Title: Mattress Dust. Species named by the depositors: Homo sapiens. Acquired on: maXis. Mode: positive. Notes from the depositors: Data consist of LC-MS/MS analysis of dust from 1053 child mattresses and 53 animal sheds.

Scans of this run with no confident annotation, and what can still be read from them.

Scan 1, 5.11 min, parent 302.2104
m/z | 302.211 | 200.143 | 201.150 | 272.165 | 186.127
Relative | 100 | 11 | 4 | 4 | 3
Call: Tentative composition C19H28NO2+. (p = 0.77).
Peak formulas, by exact mass: m/z 302.211 C19H28NO2+ precursor | m/z 272.165 C17H22NO2+ loss of C2H6 | m/z 200.143 C14H18N+ | m/z 186.127 C13H16N+

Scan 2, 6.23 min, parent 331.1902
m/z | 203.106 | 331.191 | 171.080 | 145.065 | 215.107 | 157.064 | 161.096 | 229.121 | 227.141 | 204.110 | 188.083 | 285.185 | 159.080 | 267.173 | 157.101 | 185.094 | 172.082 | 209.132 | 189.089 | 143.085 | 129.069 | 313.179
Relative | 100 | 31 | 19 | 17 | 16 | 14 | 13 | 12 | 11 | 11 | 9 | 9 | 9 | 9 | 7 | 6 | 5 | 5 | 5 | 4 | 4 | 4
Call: [M+H]+ of C20H26O4; best candidate, uncertain: 15-Hydroxy-7-oxodehydroabietic acid, CC(C)(O)c1ccc2c(c1)C(=O)CC1C(C)(C(=O)O)CCCC21C. (p = 0.59).
Peak formulas, by exact mass: m/z 331.191 C20H27O4+ precursor | m/z 313.179 C20H25O3+ loss of H2O | m/z 285.185 C19H25O2+ loss of CH2O2 | m/z 267.173 C19H23O+ loss of CH2O2 + H2O | m/z 229.121 C15H17O2+ | m/z 227.141 C16H19O+ | m/z 215.107 C14H15O2+ | m/z 209.132 C16H17+ | m/z 203.106 C13H15O2+ | m/z 185.094 C13H13O+ | m/z 171.080 C12H11O+ | m/z 161.096 C11H13O+ | m/z 159.080 C11H11O+ | m/z 157.101 C12H13+ | m/z 157.064 C11H9O+ | m/z 145.065 C10H9O+ | m/z 143.085 C11H11+ | m/z 129.069 C10H9+
Ranked candidates for C20H26O4 [M+H]+: 0.59 15-Hydroxy-7-oxodehydroabietic acid, CC(C)(O)c1ccc2c(c1)C(=O)CC1C(C)(C(=O)O)CCCC21C | 0.41 none of these

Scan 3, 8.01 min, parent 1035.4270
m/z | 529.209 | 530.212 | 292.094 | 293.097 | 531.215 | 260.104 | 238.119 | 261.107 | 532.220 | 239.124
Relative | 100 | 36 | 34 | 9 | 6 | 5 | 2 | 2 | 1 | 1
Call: Ion formula C64H60N4NaO8+; adduct and structure open. Much of the strong signal is not assigned to this ion.

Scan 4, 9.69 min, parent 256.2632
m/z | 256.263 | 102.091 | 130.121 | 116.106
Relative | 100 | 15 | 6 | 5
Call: Ion C16H34NO+, likely [M+H]+ of C16H33NO; structure open. (p = 0.90).
Peak formulas, by exact mass: m/z 256.263 C16H34NO+ precursor | m/z 130.121 C7H16NO+ | m/z 116.106 C6H14NO+ | m/z 102.091 C5H12NO+
Ranked candidates for C16H33NO [M+H]+: 0.33 N-(9-methyldecyl)pentanamide, CCCCC(=O)NCCCCCCCCC(C)C | 0.18 N-undecylpentanamide, CCCCCCCCCCCNC(=O)CCCC | 0.13 N,N-dimethyltetradecanamide, CCCCCCCCCCCCCC(=O)N(C)C | 0.07 N-tetradecylacetamide, CCCCCCCCCCCCCCNC(C)=O | 0.05 N-methylpentadecanamide, CCCCCCCCCCCCCCC(=O)NC | 0.24 none of these

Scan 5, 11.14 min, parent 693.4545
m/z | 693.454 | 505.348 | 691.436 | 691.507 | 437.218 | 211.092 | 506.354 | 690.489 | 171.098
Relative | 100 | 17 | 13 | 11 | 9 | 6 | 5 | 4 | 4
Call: Tentative composition C37H66NaO10+.
Peak formulas, by exact mass: m/z 693.454 C37H66NaO10+ precursor | m/z 437.218 C21H34NaO8+ | m/z 211.092 C9H16NaO4+ | m/z 171.098 C7H16NaO3+

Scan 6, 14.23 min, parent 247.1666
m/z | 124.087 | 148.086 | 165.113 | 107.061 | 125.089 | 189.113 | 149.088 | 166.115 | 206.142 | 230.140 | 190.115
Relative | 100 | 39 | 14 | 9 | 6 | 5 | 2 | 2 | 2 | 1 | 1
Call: Tentative composition C12H19N6+. (p = 0.74).
Peak formulas, by exact mass: m/z 189.113 C10H13N4+ loss of C2H6N2 | m/z 165.113 C8H13N4+ loss of C4H6N2 | m/z 148.086 C8H10N3+ loss of C4H9N3 | m/z 124.087 C6H10N3+ | m/z 107.061 C6H7N2+
